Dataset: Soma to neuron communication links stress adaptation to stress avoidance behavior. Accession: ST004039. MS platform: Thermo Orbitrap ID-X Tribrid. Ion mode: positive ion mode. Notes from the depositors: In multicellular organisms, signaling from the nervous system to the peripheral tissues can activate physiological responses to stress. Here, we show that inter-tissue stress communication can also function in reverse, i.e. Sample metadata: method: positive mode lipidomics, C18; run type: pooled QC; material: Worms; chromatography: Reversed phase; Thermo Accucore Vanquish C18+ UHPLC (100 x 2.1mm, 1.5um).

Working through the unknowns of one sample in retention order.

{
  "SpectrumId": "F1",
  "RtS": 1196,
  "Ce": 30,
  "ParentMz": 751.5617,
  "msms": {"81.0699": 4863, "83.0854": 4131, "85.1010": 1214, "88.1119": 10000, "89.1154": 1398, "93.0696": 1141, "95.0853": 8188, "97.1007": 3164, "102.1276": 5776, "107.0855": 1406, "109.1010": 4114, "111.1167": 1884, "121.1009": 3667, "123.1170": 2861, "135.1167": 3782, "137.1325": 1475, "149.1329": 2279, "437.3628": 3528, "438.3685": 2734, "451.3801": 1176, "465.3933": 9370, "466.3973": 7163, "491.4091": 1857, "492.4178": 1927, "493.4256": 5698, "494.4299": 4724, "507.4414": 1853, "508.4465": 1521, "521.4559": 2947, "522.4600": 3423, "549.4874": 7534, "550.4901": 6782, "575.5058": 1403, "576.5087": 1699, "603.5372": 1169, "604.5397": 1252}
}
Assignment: By mass alone: 137.1325 C10H17+, 135.1167 C10H15+, 123.1170 C9H15+, 121.1009 C9H13+, 111.1167 C8H15+, 109.1010 C8H13+, 107.0855 C8H11+, 102.1276 C6H16N+, 97.1007 C7H13+, 95.0853 C7H11+, 93.0696 C7H9+, 88.1119 C5H14N+, 85.1010 C6H13+, 83.0854 C6H11+, 81.0699 C6H9+. The spectrum may be mixed.

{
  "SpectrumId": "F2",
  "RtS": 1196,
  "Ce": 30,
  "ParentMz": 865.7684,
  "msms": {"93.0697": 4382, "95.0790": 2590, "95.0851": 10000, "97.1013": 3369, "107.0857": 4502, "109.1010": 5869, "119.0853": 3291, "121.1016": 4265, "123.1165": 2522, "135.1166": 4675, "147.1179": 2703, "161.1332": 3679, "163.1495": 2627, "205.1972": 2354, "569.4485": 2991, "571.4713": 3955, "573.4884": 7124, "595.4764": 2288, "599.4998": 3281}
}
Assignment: Best ion formula, uncertain: C53H102NO7+.

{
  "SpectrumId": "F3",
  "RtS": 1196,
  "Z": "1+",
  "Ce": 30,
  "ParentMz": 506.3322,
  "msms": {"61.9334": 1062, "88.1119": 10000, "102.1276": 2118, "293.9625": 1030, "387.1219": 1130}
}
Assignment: Formula candidates: C25H48NO9+, score 0.55. Under C25H48NO9+: peaks explained: 102.1276 C6H16N+, 88.1119 C5H14N+.

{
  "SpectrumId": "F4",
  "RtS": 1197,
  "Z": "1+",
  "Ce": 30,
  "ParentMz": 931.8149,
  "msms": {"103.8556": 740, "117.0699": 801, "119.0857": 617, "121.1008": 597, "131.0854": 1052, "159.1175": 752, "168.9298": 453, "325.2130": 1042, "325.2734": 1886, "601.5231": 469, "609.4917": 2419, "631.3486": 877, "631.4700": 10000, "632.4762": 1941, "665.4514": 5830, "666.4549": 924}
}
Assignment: Best ion formula, uncertain: C58H108NO7+. What was isolated is the M+1 isotope of that ion.

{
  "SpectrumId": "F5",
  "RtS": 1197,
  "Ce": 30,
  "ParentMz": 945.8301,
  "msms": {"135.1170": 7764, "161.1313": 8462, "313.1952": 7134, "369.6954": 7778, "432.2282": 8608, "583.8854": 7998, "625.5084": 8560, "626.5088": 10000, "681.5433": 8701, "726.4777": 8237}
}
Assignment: Best ion formula, uncertain: C59H110NO7+. What was isolated is the M+1 isotope of that ion. The spectrum may be mixed.

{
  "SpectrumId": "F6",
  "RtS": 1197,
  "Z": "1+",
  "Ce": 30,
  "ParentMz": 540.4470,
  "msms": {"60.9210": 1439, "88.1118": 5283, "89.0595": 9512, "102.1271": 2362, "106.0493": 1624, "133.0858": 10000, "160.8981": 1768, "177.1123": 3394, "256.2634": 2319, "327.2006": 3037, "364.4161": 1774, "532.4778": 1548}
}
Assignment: Best ion formula, uncertain: C28H62NO8+. Likely class: Organooxygen compounds.
Peak formulas, by exact mass: 256.2634 C16H34NO+; 327.2006 C14H31O8+

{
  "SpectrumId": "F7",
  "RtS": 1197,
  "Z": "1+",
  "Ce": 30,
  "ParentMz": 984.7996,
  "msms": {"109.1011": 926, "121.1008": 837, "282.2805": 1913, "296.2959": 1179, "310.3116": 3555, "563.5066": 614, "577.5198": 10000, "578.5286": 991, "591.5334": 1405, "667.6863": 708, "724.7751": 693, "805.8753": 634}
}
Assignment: [M+H]+ of C57H110NO9P; a weak lead is CCCCCCCCC=CCCCCCCCCCCCCCC(=O)OC(COC(=O)CCCCCCCCC)COP(=O)(O)OCCNC(=O)CCCCCCCCCCCCCCCCC or something close to it. Likely class: Glycerophospholipids.
Candidates for C57H110NO9P [M+H]+, with the chance of each: CCCCCCCCC=CCCCCCCCC(=O)OC(COC(=O)CCCCCCCCCCCCCCC)COP(=O)(O)OCCNC(=O)CCCCCCCCCCCCCCCCC, p=0.30; CCCCCCC=CCCCCCCCCCC(=O)OCC(COP(=O)(O)OCCNC(=O)CCCCCCCCCCCCCCCCC)OC(=O)CCCCCCCCCCCCCCC, p=0.17; CCCCCCCCC=CCCCCCCCCCCCCCCCC(=O)OC(COC(=O)CCCCCCC)COP(=O)(O)OCCNC(=O)CCCCCCCCCCCCCCCCC, p=0.04; CCCCCCCCC=CCCCCCCCCCCCCCC(=O)OC(COC(=O)CCCCCCCCC)COP(=O)(O)OCCNC(=O)CCCCCCCCCCCCCCCCC, p=0.04; something else, p=0.45
Peak formulas, by exact mass: 109.1011 C8H13+; 121.1008 C9H13+; 591.5334 C38H71O4+

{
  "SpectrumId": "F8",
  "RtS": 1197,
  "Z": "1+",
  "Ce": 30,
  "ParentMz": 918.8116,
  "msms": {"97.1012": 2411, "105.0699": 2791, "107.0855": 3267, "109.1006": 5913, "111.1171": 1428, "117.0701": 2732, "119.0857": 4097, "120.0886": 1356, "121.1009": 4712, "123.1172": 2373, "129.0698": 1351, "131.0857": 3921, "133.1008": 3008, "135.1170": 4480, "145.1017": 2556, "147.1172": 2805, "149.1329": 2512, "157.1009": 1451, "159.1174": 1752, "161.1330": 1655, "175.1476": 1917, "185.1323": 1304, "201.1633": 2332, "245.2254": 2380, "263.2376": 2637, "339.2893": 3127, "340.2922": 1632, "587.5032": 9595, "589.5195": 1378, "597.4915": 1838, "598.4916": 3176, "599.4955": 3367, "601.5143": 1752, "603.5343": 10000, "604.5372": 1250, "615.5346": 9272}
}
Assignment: Ion C57H108NO7+, likely [M+NH4]+ of C57H104O7; structure open. Likely class: Glycerolipids.
Peak formulas, by exact mass: 97.1012 C7H13+; 105.0699 C8H9+; 107.0855 C8H11+; 109.1006 C8H13+; 111.1171 C8H15+; 117.0701 C9H9+; 119.0857 C9H11+; 121.1009 C9H13+; 123.1172 C9H15+; 129.0698 C10H9+; 131.0857 C10H11+; 133.1008 C10H13+; 135.1170 C10H15+; 145.1017 C11H13+; 147.1172 C11H15+; 149.1329 C11H17+; 157.1009 C12H13+; 159.1174 C12H15+; 161.1330 C12H17+; 175.1476 C13H19+; 185.1323 C14H17+; 201.1633 C15H21+; 245.2254 C18H29+; 339.2893 C21H39O3+; 587.5032 C38H67O4+; 589.5195 C38H69O4+; 603.5343 C39H71O4+; 615.5346 C40H71O4+

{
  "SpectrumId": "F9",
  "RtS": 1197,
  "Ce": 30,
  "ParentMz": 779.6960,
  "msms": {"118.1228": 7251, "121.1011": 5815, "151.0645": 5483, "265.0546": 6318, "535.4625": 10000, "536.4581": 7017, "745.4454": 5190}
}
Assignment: Best ion formula, uncertain: C48H92NO6+. What was isolated is the M+1 isotope of that ion.

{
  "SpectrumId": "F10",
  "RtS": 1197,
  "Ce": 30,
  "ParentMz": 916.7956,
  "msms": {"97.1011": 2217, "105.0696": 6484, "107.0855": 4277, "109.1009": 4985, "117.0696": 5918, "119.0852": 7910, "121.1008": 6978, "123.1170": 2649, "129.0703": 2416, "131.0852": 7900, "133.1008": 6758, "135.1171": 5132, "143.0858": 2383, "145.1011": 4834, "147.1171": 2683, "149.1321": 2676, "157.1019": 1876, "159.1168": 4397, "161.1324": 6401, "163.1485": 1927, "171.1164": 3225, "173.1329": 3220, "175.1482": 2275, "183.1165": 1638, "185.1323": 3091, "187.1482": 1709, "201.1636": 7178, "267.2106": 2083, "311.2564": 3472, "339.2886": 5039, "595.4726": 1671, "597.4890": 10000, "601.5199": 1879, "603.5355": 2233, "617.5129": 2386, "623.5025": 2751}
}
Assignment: Best ion formula, uncertain: C57H106NO7+. The spectrum may be mixed.
Peak formulas, by exact mass: 97.1011 C7H13+; 105.0696 C8H9+; 107.0855 C8H11+; 109.1009 C8H13+; 117.0696 C9H9+; 119.0852 C9H11+; 121.1008 C9H13+; 123.1170 C9H15+; 129.0703 C10H9+; 131.0852 C10H11+; 133.1008 C10H13+; 135.1171 C10H15+; 143.0858 C11H11+; 145.1011 C11H13+; 147.1171 C11H15+; 149.1321 C11H17+; 157.1019 C12H13+; 159.1168 C12H15+; 161.1324 C12H17+; 163.1485 C12H19+; 171.1164 C13H15+; 173.1329 C13H17+; 175.1482 C13H19+; 183.1165 C14H15+; 185.1323 C14H17+; 187.1482 C14H19+; 201.1636 C15H21+; 267.2106 C20H27+; 339.2886 C21H39O3+; 617.5129 C39H69O5+

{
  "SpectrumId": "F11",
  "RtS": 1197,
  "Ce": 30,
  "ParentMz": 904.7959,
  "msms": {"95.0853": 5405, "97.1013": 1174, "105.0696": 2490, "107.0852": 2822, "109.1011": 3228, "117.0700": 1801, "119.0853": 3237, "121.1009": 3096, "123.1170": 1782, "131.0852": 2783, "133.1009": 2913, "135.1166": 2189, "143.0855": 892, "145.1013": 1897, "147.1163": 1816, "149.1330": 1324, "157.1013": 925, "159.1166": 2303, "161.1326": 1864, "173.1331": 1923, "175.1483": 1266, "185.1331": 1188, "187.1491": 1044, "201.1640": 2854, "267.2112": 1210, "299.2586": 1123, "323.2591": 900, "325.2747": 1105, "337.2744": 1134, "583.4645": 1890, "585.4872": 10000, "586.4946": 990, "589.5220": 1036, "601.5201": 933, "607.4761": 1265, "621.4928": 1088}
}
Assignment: By mass alone: 161.1326 C12H17+, 159.1166 C12H15+, 157.1013 C12H13+, 147.1163 C11H15+, 145.1013 C11H13+, 143.0855 C11H11+, 135.1166 C10H15+, 133.1009 C10H13+, 131.0852 C10H11+, 123.1170 C9H15+, 121.1009 C9H13+, 119.0853 C9H11+, 117.0700 C9H9+, 109.1011 C8H13+, 107.0852 C8H11+, 105.0696 C8H9+, 97.1013 C7H13+, 95.0853 C7H11+. The spectrum may be mixed.

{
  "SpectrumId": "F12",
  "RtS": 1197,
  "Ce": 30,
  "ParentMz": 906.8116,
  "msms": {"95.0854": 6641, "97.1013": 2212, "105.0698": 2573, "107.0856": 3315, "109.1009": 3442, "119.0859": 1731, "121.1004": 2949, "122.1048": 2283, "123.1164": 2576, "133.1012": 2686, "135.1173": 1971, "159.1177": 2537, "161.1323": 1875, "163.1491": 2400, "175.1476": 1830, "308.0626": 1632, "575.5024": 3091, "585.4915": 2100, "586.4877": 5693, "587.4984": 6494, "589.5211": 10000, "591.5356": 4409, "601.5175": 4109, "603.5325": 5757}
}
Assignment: Composition C56H108NO7+; not identified further. Likely class: Glycerolipids. This scan alone may not settle the call. The spectrum may be mixed.
Peak formulas, by exact mass: 95.0854 C7H11+; 97.1013 C7H13+; 105.0698 C8H9+; 107.0856 C8H11+; 109.1009 C8H13+; 119.0859 C9H11+; 121.1004 C9H13+; 123.1164 C9H15+; 133.1012 C10H13+; 135.1173 C10H15+; 161.1323 C12H17+; 175.1476 C13H19+; 575.5024 C37H67O4+; 603.5325 C39H71O4+

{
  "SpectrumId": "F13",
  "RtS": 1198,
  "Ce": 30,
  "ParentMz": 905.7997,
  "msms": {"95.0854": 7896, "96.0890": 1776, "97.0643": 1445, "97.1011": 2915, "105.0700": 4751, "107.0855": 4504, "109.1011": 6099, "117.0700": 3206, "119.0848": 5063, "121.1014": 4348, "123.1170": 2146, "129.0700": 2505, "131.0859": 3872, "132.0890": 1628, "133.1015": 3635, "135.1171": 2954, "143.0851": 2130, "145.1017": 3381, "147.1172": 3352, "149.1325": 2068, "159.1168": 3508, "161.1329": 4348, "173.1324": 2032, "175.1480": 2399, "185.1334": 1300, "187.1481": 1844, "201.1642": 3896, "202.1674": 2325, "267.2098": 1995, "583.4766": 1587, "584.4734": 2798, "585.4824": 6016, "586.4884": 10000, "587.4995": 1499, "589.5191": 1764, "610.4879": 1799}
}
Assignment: By mass alone: 173.1324 C13H17+, 159.1168 C12H15+, 149.1325 C11H17+, 143.0851 C11H11+, 129.0700 C10H9+, 123.1170 C9H15+, 119.0848 C9H11+, 117.0700 C9H9+, 109.1011 C8H13+, 107.0855 C8H11+, 105.0700 C8H9+, 97.1011 C7H13+, 97.0643 C6H9O+, 95.0854 C7H11+. The spectrum may be mixed.

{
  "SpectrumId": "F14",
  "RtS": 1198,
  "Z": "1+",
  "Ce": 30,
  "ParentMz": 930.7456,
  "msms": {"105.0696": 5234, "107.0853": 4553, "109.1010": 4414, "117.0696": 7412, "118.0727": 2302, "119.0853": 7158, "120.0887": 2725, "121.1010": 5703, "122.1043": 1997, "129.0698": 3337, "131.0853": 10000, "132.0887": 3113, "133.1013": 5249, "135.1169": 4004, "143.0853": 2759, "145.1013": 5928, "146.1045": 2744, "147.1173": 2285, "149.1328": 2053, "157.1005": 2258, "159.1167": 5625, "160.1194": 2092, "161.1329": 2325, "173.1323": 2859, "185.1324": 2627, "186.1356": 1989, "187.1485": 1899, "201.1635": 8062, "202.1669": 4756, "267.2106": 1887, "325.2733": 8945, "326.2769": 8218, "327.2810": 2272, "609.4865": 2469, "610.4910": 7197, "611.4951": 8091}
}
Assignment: Best ion formula, uncertain: C60H98NO6+.

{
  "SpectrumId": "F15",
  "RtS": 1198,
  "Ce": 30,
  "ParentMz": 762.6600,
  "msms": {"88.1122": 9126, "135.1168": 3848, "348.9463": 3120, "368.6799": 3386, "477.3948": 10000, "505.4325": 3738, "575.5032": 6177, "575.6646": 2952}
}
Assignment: Composition C47H88NO6+; not identified further. Likely class: Glycerolipids.
Peak formulas, by exact mass: 135.1168 C10H15+; 575.5032 C37H67O4+
